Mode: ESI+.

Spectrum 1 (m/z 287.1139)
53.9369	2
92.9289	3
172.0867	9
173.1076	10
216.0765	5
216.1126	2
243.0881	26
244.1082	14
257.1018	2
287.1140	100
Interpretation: Tentatively 10-(2-hydroxyethyl)-7,8-dimethylbenzo[g]pteridine-2,4-dione, Cc1cc2nc3c(=O)[nH]c(=O)nc-3n(CCO)c2cc1C (C14H14N4O3, [M+H]+). Class: Pteridines and derivatives. Eluted at 158 s.
Peak assignments: 172.0867 = C10H10N3+ | 173.1076 = C11H13N2+ | 216.0765 = C11H10N3O2+ (loss of C3H5NO) | 243.0881 = C12H11N4O2+ (loss of C2H4O) | 244.1082 = C13H14N3O2+ (loss of HNCO) | 287.1140 = precursor
Ranked candidates for C14H14N4O3 [M+H]+: 10-(2-hydroxyethyl)-7,8-dimethylbenzo[g]pteridine-2,4-dione, Cc1cc2nc3c(=O)[nH]c(=O)nc-3n(CCO)c2cc1C: 0.66 | not listed: 0.34

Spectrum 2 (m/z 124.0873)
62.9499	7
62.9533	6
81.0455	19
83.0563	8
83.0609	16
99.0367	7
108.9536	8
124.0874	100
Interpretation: Ion formula probably C6H10N3+. Eluted at 588 s.
Peak assignments: 81.0455 = C4H5N2+ (loss of C2H5N) | 83.0609 = C4H7N2+ (loss of C2H3N) | 124.0874 = precursor
Ranked candidates for C6H9N3 [M+H]+: Ampyzine, CN(C)c1cnccn1: 0.30 | not listed: 0.70

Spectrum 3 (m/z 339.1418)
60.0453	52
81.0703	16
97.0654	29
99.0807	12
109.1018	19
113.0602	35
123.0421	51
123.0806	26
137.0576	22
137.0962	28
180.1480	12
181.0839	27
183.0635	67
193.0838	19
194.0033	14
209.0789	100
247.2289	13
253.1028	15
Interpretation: Ion formula probably C15H24NaO7+. Eluted at 515 s.
Peak assignments: 81.0703 = C6H9+ | 97.0654 = C6H9O+ | 99.0807 = C6H11O+ | 109.1018 = C8H13+ | 113.0602 = C6H9O2+ | 123.0421 = C5H8NaO2+ | 137.0576 = C6H10NaO2+ | 137.0962 = C9H13O+ | 181.0839 = C8H14NaO3+ | 183.0635 = C7H12NaO4+ | 193.0838 = C9H14NaO3+ | 209.0789 = C9H14NaO4+

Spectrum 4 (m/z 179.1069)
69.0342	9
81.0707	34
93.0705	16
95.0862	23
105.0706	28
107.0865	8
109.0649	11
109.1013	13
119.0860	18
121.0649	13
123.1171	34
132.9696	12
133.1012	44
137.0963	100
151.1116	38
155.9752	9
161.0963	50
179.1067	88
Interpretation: Likely formula C11H14O2 ([M+H]+, ion C11H15O2+). Class: Organooxygen compounds. Eluted at 176 s.
Peak assignments: 69.0342 = C4H5O+ | 81.0707 = C6H9+ (loss of C5H6O2) | 93.0705 = C7H9+ (loss of C4H6O2) | 95.0862 = C7H11+ (loss of C4H4O2) | 105.0706 = C8H9+ (loss of C3H6O2) | 107.0865 = C8H11+ (loss of C3H4O2) | 109.0649 = C7H9O+ (loss of C4H6O) | 109.1013 = C8H13+ (loss of C3H2O2) | 119.0860 = C9H11+ (loss of C2H4O2) | 121.0649 = C8H9O+ (loss of C3H6O) | 123.1171 = C9H15+ (loss of C2O2) | 133.1012 = C10H13+ (loss of CH2O2) | 137.0963 = C9H13O+ (loss of C2H2O) | 151.1116 = C10H15O+ (loss of CO) | 161.0963 = C11H13O+ (loss of H2O) | 179.1067 = precursor
Ranked candidates for C11H14O2 [M+H]+: 3-acetyl-2,4,4-trimethylcyclohexa-2,5-dien-1-one, CC(=O)C1=C(C)C(=O)C=CC1(C)C: 0.16 | 2,6-dimethyl-6-(2-oxopropyl)cyclohexa-2,4-dien-1-one, CC(=O)CC1(C)C=CC=C(C)C1=O: 0.10 | 5-acetyl-4,6,6-trimethylcyclohexa-2,4-dien-1-one, CC(=O)C1=C(C)C=CC(=O)C1(C)C: 0.07 | not listed: 0.67

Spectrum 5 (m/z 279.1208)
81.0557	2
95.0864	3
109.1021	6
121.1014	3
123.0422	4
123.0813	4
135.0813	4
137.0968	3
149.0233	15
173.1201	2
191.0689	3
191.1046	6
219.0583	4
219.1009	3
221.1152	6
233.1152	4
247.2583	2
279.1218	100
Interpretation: Losses from the precursor: CH2O2 to 233.1152, C2H4O2 to 219.1009. Fragments with one fitting formula: 149.0233 C8H5O3+, 137.0968 C9H13O+, 135.0813 C9H11O+, 121.1014 C9H13+. Formula: undetermined. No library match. Eluted at 709 s.

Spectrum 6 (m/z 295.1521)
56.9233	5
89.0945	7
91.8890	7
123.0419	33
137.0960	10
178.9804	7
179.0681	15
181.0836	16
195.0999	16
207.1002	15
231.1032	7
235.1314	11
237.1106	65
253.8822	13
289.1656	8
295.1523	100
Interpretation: Likely formula C14H24O5 ([M+Na]+, ion C14H24NaO5+). Eluted at 721 s.
Peak assignments: 123.0419 = C5H8NaO2+ | 137.0960 = C9H13O+ | 179.0681 = C8H12NaO3+ | 181.0836 = C8H14NaO3+ | 195.0999 = C9H16NaO3+ | 207.1002 = C10H16NaO3+ (loss of C4H8O2) | 235.1314 = C12H20NaO3+ (loss of C2H4O2) | 237.1106 = C11H18NaO4+ (loss of C3H6O) | 295.1523 = precursor
Ranked candidates for C14H24O5 [M+Na]+: CC(CC1COC(C)(C)O1)C1OC(C)(C)OC1C=O: 0.09 | CC=CC1OC(C)(C)OC1C(O)C1COC(C)(C)O1: 0.05 | not listed: 0.86

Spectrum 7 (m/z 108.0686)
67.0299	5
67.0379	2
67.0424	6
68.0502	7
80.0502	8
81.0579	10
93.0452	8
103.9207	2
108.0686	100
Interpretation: Losses from the precursor: HCN to 81.0579. Fragments with one fitting formula: 93.0452 C5H5N2+. Formula: undetermined. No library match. Eluted at 620 s.

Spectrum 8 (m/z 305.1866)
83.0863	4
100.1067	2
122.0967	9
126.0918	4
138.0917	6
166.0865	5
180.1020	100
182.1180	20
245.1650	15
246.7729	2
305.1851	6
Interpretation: Losses from the precursor: C2H4O2 to 245.1650. Ranked ion formulas (unconfirmed): C17H25N2O3+ (score 0.68, explains 85%). Top candidate: [M+H]+ of C17H24N2O3. Assuming C17H25N2O3+: fragment formulas: 245.1650 C15H21N2O+, 182.1180 C10H16NO2+, 180.1020 C10H14NO2+, 166.0865 C9H12NO2+, 138.0917 C8H12NO+, 126.0918 C7H12NO+, 122.0967 C8H12N+. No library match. Eluted at 240 s.

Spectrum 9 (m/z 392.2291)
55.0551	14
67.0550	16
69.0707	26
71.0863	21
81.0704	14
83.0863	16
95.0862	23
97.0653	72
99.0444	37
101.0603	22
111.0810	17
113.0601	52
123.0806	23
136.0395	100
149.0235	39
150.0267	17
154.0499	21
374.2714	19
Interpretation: Fragments with one fitting formula: 154.0499 C7H8NO3+, 113.0601 C6H9O2+, 111.0810 C7H11O+, 101.0603 C5H9O2+, 99.0444 C5H7O2+, 97.0653 C6H9O+, 95.0862 C7H11+, 81.0704 C6H9+. Formula: undetermined. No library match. Eluted at 482 s.

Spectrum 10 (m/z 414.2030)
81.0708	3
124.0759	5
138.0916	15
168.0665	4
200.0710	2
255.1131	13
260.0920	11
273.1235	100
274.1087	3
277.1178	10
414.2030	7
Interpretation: Ranked ion formulas (unconfirmed): C22H28N3O5+ (score 0.72, explains 69%). Top candidate: [M+H]+ of C22H27N3O5. Assuming C22H28N3O5+: peaks explained: 273.1235 C15H17N2O3+, 260.0920 C14H14NO4+, 255.1131 C15H15N2O2+, 138.0916 C8H12NO+, 124.0759 C7H10NO+. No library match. Eluted at 169 s.

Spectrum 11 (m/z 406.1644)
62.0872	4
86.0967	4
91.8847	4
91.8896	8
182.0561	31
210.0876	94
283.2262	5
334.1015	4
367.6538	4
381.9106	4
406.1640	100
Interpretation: Ion formula probably C19H25ClN5O3+. Eluted at 170 s.
Peak assignments: 86.0967 = C5H12N+ | 182.0561 = C7H8N3O3+ | 210.0876 = C9H12N3O3+ | 406.1640 = precursor

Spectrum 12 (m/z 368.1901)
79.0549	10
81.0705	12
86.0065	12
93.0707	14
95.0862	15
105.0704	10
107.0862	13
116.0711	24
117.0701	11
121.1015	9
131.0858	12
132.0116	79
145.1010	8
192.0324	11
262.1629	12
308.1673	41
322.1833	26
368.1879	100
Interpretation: Likely formula C19H29NO4S ([M+H]+, ion C19H30NO4S+). Eluted at 277 s.
Peak assignments: 79.0549 = C6H7+ | 81.0705 = C6H9+ | 86.0065 = C3H4NS+ | 93.0707 = C7H9+ | 95.0862 = C7H11+ | 105.0704 = C8H9+ | 107.0862 = C8H11+ | 116.0711 = C5H10NO2+ | 117.0701 = C9H9+ | 121.1015 = C9H13+ | 131.0858 = C10H11+ | 132.0116 = C4H6NO2S+ | 145.1010 = C11H13+ | 192.0324 = C6H10NO4S+ | 262.1629 = C16H24NS+ | 322.1833 = C18H28NO2S+ (loss of CH2O2) | 368.1879 = precursor

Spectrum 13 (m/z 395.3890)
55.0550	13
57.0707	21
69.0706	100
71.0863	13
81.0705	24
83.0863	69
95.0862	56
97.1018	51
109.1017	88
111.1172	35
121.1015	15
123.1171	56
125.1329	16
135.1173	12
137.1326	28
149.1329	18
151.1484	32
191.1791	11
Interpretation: Likely formula C26H50O2 ([M+H]+, ion C26H51O2+). Eluted at 535 s.
Peak assignments: 55.0550 = C4H7+ | 57.0707 = C4H9+ | 69.0706 = C5H9+ | 71.0863 = C5H11+ | 81.0705 = C6H9+ | 83.0863 = C6H11+ | 95.0862 = C7H11+ | 97.1018 = C7H13+ | 109.1017 = C8H13+ | 111.1172 = C8H15+ | 121.1015 = C9H13+ | 123.1171 = C9H15+ | 125.1329 = C9H17+ | 135.1173 = C10H15+ | 137.1326 = C10H17+ | 149.1329 = C11H17+ | 151.1484 = C11H19+ | 191.1791 = C14H23+

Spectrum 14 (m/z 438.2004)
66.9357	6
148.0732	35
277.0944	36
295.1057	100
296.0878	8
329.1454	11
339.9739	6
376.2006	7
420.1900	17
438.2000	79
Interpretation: Ion formula probably C22H29N3NaO5+. Eluted at 175 s.
Peak assignments: 148.0732 = C7H11NNaO+ | 277.0944 = C14H15NO5+• | 295.1057 = C15H16N2NaO3+ | 376.2006 = C21H27N3NaO2+ (loss of CH2O3) | 420.1900 = C22H27N3NaO4+ (loss of H2O) | 438.2000 = precursor

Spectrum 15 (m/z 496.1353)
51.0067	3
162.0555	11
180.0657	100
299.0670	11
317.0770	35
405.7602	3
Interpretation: Ranked ion formulas (unconfirmed): C24H22N3O9+ (score 0.33, explains 87%). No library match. Eluted at 178 s.

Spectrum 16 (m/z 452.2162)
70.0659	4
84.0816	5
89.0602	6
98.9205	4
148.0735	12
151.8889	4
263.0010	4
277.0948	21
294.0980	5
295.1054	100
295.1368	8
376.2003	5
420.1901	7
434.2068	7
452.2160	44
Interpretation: Fragments with one fitting formula: 89.0602 C4H9O2+. Ranked ion formulas (unconfirmed): C23H31N3NaO5+ (score 0.26, explains 76%). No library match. Eluted at 180 s.

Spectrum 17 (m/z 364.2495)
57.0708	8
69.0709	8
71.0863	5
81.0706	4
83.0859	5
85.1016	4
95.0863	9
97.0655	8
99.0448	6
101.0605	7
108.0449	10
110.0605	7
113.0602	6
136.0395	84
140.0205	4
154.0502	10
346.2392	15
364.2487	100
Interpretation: [M+H]+ of C21H33NO4; a weak lead is 2-hydroxy-5-(tetradecanoylamino)benzoic acid, CCCCCCCCCCCCCC(=O)Nc1ccc(O)c(C(=O)O)c1 or something close to it. Eluted at 440 s.
Peak assignments: 57.0708 = C4H9+ | 69.0709 = C5H9+ | 71.0863 = C5H11+ | 81.0706 = C6H9+ | 83.0859 = C6H11+ | 85.1016 = C6H13+ | 95.0863 = C7H11+ | 97.0655 = C6H9O+ | 99.0448 = C5H7O2+ | 101.0605 = C5H9O2+ | 108.0449 = C6H6NO+ | 110.0605 = C6H8NO+ | 113.0602 = C6H9O2+ | 136.0395 = C7H6NO2+ | 154.0502 = C7H8NO3+ | 346.2392 = C21H32NO3+ (loss of H2O) | 364.2487 = precursor
Ranked candidates for C21H33NO4 [M+H]+: 2-hydroxy-5-(tetradecanoylamino)benzoic acid, CCCCCCCCCCCCCC(=O)Nc1ccc(O)c(C(=O)O)c1: 0.65 | not listed: 0.35

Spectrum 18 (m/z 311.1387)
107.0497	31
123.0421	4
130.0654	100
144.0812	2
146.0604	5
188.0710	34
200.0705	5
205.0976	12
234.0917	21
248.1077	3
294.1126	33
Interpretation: [M+H]+ of C18H18N2O3; a weak lead is O=C(O)C(Cc1c[nH]c2ccccc12)NCc1ccc(O)cc1 or something close to it. Eluted at 157 s.
Peak assignments: 107.0497 = C7H7O+ | 130.0654 = C9H8N+ | 146.0604 = C9H8NO+ | 188.0710 = C11H10NO2+ | 200.0705 = C12H10NO2+ | 205.0976 = C11H13N2O2+ | 234.0917 = C16H12NO+ (loss of C2H7NO2) | 294.1126 = C18H16NO3+ (loss of NH3)
Ranked candidates for C18H18N2O3 [M+H]+: O=C(O)C(Cc1c[nH]c2ccccc12)NCc1ccc(O)cc1: 0.31 | not listed: 0.69

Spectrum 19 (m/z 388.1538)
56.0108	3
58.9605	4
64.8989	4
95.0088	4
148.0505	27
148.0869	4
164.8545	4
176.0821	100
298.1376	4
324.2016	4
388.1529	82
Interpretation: Tentatively 4'-hydroxytrazodone, O=c1n(CCCN2CCN(c3ccc(O)c(Cl)c3)CC2)nc2ccccn12 (C19H22ClN5O2, [M+H]+). Class: Diazinanes. Eluted at 160 s.
Peak assignments: 148.0505 = C7H6N3O+ | 148.0869 = C8H10N3+ | 176.0821 = C9H10N3O+ | 388.1529 = precursor
Ranked candidates for C19H22ClN5O2 [M+H]+: 4'-hydroxytrazodone, O=c1n(CCCN2CCN(c3ccc(O)c(Cl)c3)CC2)nc2ccccn12: 0.61 | O=c1n(CCC[N+]2([O-])CCN(c3cccc(Cl)c3)CC2)nc2ccccn12: 0.04 | not listed: 0.35

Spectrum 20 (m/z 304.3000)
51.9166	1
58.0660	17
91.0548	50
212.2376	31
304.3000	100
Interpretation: [M]+ of C21H38N; a weak lead is Benzododecinium, CCCCCCCCCCCC[N+](C)(C)Cc1ccccc1 or something close to it. Class: Benzene and substituted derivatives. Eluted at 361 s.
Peak assignments: 58.0660 = C3H8N+ | 91.0548 = C7H7+ | 212.2376 = C14H30N+ (loss of C7H8) | 304.3000 = precursor
Ranked candidates for C21H38N [M]+: Benzododecinium, CCCCCCCCCCCC[N+](C)(C)Cc1ccccc1: 0.69 | not listed: 0.31

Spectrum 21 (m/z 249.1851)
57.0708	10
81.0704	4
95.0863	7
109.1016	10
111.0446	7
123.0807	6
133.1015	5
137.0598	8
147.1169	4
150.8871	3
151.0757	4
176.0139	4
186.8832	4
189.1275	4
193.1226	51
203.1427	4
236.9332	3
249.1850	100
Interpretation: Likely formula C16H24O2 ([M+H]+, ion C16H25O2+). Eluted at 377 s.
Peak assignments: 57.0708 = C4H9+ | 81.0704 = C6H9+ | 95.0863 = C7H11+ | 109.1016 = C8H13+ | 111.0446 = C6H7O2+ | 133.1015 = C10H13+ | 137.0598 = C8H9O2+ | 147.1169 = C11H15+ | 151.0757 = C9H11O2+ (loss of C7H14) | 189.1275 = C13H17O+ (loss of C3H8O) | 193.1226 = C12H17O2+ (loss of C4H8) | 203.1427 = C14H19O+ (loss of C2H6O) | 249.1850 = precursor
Ranked candidates for C16H24O2 [M+H]+: 3',5'-Bis(tert-butyl)-4'-hydroxyacetophenone, CC(=O)c1cc(C(C)(C)C)c(O)c(C(C)(C)C)c1: 0.30 | not listed: 0.70

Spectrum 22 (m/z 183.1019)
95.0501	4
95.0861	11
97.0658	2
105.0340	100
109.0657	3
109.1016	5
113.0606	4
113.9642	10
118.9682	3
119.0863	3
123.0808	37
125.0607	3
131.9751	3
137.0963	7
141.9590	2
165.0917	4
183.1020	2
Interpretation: Likely formula C10H14O3 ([M+H]+, ion C10H15O3+). Eluted at 442 s.
Peak assignments: 95.0861 = C7H11+ (loss of C3H4O3) | 105.0340 = C7H5O+ (loss of C3H10O2) | 109.1016 = C8H13+ (loss of C2H2O3) | 113.0606 = C6H9O2+ (loss of C4H6O) | 137.0963 = C9H13O+ (loss of CH2O2) | 183.1020 = precursor

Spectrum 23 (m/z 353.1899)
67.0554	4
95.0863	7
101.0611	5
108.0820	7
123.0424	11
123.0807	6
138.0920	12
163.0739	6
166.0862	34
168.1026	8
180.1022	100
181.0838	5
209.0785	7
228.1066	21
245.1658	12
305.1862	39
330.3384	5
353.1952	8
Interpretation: Losses from the precursor: CH4S to 305.1862. Fragments with one fitting formula: 168.1026 C9H14NO2+, 138.0920 C8H12NO+. Ranked ion formulas (unconfirmed): C18H29N2O3S+ (score 0.28, explains 56%). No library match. Eluted at 265 s.

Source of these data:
Sample origin: Homo sapiens
Acquired on: Q Exactive
Preparation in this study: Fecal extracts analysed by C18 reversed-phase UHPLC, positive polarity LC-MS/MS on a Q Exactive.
Time: day 03
Method: C18 RP-UHPLC, positive LC-MS/MS, Q Exactive
Material: feces
Title: SEED - Hyperbaric Follow-Up Nov 2020
Keywords: human, fecal
